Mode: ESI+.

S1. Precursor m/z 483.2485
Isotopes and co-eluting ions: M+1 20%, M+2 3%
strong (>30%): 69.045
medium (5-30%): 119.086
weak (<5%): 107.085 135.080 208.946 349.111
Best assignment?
Candidate ion formulas, none certain: C27H35N2O6+ (76% of fragment height). If C27H35N2O6+: fragment formulas: 119.086 C9H11+, 69.045 C3H5N2+. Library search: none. Eluted at 7.9 min. Collision energy 40.

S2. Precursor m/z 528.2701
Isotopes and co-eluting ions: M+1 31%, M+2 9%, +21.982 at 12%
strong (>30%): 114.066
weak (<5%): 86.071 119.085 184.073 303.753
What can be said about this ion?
Small ions: 114.066 C4H8N3O+. Candidate ion formulas, none certain: C28H38N3O7+ (58% of fragment height). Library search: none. Eluted at 7.9 min. Collision energy 40.

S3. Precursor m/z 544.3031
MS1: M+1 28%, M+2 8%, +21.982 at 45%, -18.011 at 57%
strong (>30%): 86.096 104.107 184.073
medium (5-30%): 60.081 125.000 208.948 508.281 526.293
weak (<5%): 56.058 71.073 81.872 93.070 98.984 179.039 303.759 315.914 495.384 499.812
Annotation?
Mass differences fit H2O to 526.293. Candidate ion formulas, none certain: C27H47NO8P+ (81% of fragment height). If right, neutral C27H46NO8P, [M+H]+. If C27H47NO8P+: main product ions: 526.293 C27H45NO7P+, 508.281 C27H43NO6P+, 208.948 C4H2O8P+, 125.000 C2H6O4P+, 104.107 C5H14NO+, 86.096 C5H12N+, 60.081 C3H10N+. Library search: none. Eluted at 7.9 min. Collision energy 40.

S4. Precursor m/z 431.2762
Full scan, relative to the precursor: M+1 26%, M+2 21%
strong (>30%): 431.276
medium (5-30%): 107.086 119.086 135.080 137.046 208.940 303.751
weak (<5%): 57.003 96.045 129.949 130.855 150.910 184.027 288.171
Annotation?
Small ions: 137.046 C5H5N4O+, 135.080 C9H11O+, 119.086 C9H11+, 107.086 C8H11+, 96.045 C5H6NO+. Candidate ion formulas, none certain: C22H35N6O3+ (60% of fragment height). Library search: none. Eluted at 8.0 min. Collision energy 40.

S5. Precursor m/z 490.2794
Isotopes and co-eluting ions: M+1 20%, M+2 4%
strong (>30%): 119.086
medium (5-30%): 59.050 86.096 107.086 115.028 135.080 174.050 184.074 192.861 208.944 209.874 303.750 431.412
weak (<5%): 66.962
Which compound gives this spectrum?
Small ions: 135.080 C9H11O+, 119.086 C9H11+, 107.086 C8H11+, 86.096 C5H12N+, 59.050 C3H7O+. No formula scored well. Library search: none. Eluted at 8.0 min. Collision energy 40.

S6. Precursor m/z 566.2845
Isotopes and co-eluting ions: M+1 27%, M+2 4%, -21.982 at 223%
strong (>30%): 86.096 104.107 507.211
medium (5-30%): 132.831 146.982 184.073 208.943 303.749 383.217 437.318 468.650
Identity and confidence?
Mass differences fit C3H9N to 507.211. Small ions: 104.107 C5H14NO+, 86.096 C5H12N+. Often a marker: 104.107 (choline); isomers are possible. No formula scored well. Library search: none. Eluted at 8.0 min. Collision energy 40.

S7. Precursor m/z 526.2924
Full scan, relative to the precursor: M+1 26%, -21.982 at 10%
strong (>30%): 86.096 [C5H12N+] 104.107 [C5H14NO+] 184.073
medium (5-30%): 60.081 [C3H10N+] 125.000 [C2H6O4P+] 303.746 508.282 [C27H43NO6P+] 526.292 [C27H45NO7P+ precursor]
weak (<5%): 71.073 98.984 [H4O4P+] 121.036 141.924 256.059 385.272 437.023
What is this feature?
Ion formula probably C27H45NO7P+. This spectrum alone may not be enough to confirm it. Estimated probability 0.77. Eluted at 8.0 min. Collision energy 40.

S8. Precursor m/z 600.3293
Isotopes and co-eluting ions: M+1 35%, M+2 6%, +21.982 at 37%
strong (>30%): 86.096 [C5H12N+] 104.107 [C5H14NO+] 184.073
medium (5-30%): 60.081 [C3H10N+] 125.000 [C2H6O4P+] 542.287 [C27H45NO8P+] 582.318 [C30H49NO8P+] 600.329 [C30H51NO9P+ precursor]
weak (<5%): 71.073 98.984 564.308
Best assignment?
Ion C30H51NO9P+, likely [M+H]+ of C30H50NO9P; structure open. Estimated probability 0.74. Eluted at 8.0 min. Collision energy 40.

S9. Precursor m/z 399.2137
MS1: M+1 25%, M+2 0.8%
strong (>30%): 213.055 [C13H9O3+] 399.213 [C22H32NaO5+ precursor]
medium (5-30%): 157.065 [C11H9O+]
weak (<5%): 84.081 128.062 129.070 208.948 214.058 271.130 281.082 303.747 311.161 [C18H24NaO3+] 381.203 [C22H30NaO4+]
Which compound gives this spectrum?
Ion formula probably C22H32NaO5+. Another ion of the same compound would help confirm this. Estimated probability 0.83. Eluted at 8.0 min. Collision energy 40.

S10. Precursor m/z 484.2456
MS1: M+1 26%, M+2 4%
strong (>30%): 67.054 [C5H7+] 79.054 [C6H7+] 91.054 [C7H7+] 93.070 [C7H9+] 98.984 [H4O4P+] 117.070 [C9H9+] 131.086 [C10H11+] 143.085 [C11H11+] 182.980 184.073 227.179 [C17H23+] 251.180 [C19H23+] 303.760 343.226 [C22H31O3+] 464.770
medium (5-30%): 60.950 62.060 [C2H8NO+] 81.070 [C6H9+] 85.028 [C4H5O2+]
Best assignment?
Ion formula probably C24H39NO7P+. Estimated probability 0.73. Eluted at 8.0 min. Collision energy 40.

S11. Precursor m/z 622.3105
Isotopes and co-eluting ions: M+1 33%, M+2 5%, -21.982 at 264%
strong (>30%): 104.107 [C5H14NO+] 563.237 [C27H41NaO9P+]
medium (5-30%): 86.096 [C5H12N+] 146.982 [C2H5NaO4P+] 439.244 622.310 [C30H50NNaO9P+ precursor]
weak (<5%): 60.081 71.073 79.054 91.054 105.070 184.073 303.743 303.763 346.991 519.209 563.188 567.583
Which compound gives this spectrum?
A weak lead: PC 22:5;O, C30H50NO9P, [M+Na]+. Estimated probability 0.61. Eluted at 8.0 min. Collision energy 40.

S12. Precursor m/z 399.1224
strong (>30%): 157.065 [C11H9O+] 213.055 [C13H9O3+] 399.122 [C25H19O5+ precursor]
weak (<5%): 128.062 129.070 185.060
Annotation?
Ion C25H19O5+, likely [M+H]+ of C25H18O5; structure open. Estimated probability 0.73. The spectrum may be mixed. Eluted at 8.0 min. Collision energy 40.
Ranked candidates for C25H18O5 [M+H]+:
- bis[4-(4-hydroxyphenoxy)phenyl]methanone, O=C(c1ccc(Oc2ccc(O)cc2)cc1)c1ccc(Oc2ccc(O)cc2)cc1 (0.17)
- bis[4-hydroxy-2-(4-hydroxyphenyl)phenyl]methanone, O=C(c1ccc(O)cc1-c1ccc(O)cc1)c1ccc(O)cc1-c1ccc(O)cc1 (0.08)
- bis[4-(3-hydroxyphenoxy)phenyl]methanone, O=C(c1ccc(Oc2cccc(O)c2)cc1)c1ccc(Oc2cccc(O)c2)cc1 (0.07)
- none of these (0.68)

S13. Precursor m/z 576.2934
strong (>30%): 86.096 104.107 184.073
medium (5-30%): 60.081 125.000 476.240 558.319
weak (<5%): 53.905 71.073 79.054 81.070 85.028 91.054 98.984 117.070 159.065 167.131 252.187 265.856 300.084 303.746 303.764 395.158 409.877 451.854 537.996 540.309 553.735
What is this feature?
Candidate ion formulas, none certain: C27H47NO10P+ (83% of fragment height). If right, neutral C27H46NO10P, [M+H]+. If C27H47NO10P+: peaks explained: 476.240 C22H39NO8P+, 125.000 C2H6O4P+, 104.107 C5H14NO+, 91.054 C7H7+, 86.096 C5H12N+, 81.070 C6H9+, 60.081 C3H10N+. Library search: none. The spectrum may be mixed. Eluted at 8.1 min. Collision energy 40.

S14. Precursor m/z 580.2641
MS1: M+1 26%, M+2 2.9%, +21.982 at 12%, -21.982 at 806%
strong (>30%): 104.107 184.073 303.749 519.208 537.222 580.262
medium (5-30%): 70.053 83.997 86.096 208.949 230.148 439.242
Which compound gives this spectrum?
Small ions: 104.107 C5H14NO+, 86.096 C5H12N+. Often a marker: 104.107 (choline); isomers are possible. No formula scored well. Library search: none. Eluted at 8.1 min. Collision energy 40.

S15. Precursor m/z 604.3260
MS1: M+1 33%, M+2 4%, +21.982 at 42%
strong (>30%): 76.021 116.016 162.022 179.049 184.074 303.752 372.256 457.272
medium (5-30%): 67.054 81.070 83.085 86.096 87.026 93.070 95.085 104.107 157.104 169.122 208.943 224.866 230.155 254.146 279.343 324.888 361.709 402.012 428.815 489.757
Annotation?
Small ions: 169.122 C10H17O2+, 104.107 C5H14NO+, 95.085 C7H11+, 93.070 C7H9+, 86.096 C5H12N+, 83.085 C6H11+, 81.070 C6H9+, 67.054 C5H7+. Often a marker: 104.107 (choline); isomers are possible. No formula scored well. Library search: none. Eluted at 8.1 min. Collision energy 40.

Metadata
Source: Homo sapiens
Mass spectrometer: Thermo Q Exactive HF-X Orbitrap
Material: monocytes (cultured cells)
Method: reversed phase C18, positive mode
Treatment: beta-glucan
Run details: sample source: Cultured cells; chromatography: Reversed phase; ACQUITY UPLC BEH C18 (100 x 2.1mm,1.7um)
Title: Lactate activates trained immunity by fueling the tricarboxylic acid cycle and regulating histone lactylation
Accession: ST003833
